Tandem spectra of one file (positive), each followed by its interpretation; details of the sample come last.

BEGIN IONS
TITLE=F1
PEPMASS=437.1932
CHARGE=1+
199.1698 17
303.1189 22
350.8743 22
368.8764 60
378.8694 92
396.8842 37
405.1673 558 C23H26NaO5+ (CH4O lost)
406.1700 51
437.1926 999 C24H30NaO6+ (precursor)
END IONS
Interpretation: Ion C24H30NaO6+, likely [M+Na]+ of C24H30O6; structure open. (p = 0.87). tR 353 s.
Structure candidates for C24H30O6 [M+Na]+, most likely first: COC(=O)c1cc(OC)c2cc(O)c3c(c2c1O)C(C)C1C(C(C)C)CCC1(C)O3 0.10; something else 0.90

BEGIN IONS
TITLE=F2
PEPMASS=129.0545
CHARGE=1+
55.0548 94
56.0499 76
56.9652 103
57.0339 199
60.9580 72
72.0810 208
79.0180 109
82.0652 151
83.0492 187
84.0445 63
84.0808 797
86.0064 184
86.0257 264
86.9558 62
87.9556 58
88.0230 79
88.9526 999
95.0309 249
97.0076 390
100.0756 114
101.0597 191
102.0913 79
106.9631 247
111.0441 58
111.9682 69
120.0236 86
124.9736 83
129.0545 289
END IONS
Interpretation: Neutral losses: CO to 101.0597, CH2O2 to 83.0492. By mass alone: 111.0441 C6H7O2+, 101.0597 C5H9O2+, 84.0445 C4H6NO+, 83.0492 C5H7O+, 57.0339 C3H5O+, 56.0499 C3H6N+. tR 353 s.

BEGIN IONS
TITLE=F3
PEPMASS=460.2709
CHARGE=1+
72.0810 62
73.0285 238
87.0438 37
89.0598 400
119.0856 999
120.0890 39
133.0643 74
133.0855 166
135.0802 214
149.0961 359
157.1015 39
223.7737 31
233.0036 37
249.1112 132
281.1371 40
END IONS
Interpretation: By mass alone: 149.0961 C10H13O+, 135.0802 C9H11O+, 133.0855 C6H13O3+, 133.0643 C9H9O+, 119.0856 C9H11+, 89.0598 C4H9O2+, 73.0285 C3H5O2+, 72.0810 C4H10N+. Possible markers: 133.0855 (polyethylene glycol unit), 89.0598 (polyethylene glycol unit). tR 352 s.

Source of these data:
Mass spectrometer: Q Exactive
Study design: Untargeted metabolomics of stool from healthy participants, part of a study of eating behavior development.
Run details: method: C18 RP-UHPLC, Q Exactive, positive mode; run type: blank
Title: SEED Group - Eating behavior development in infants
Tags: Metabolomics
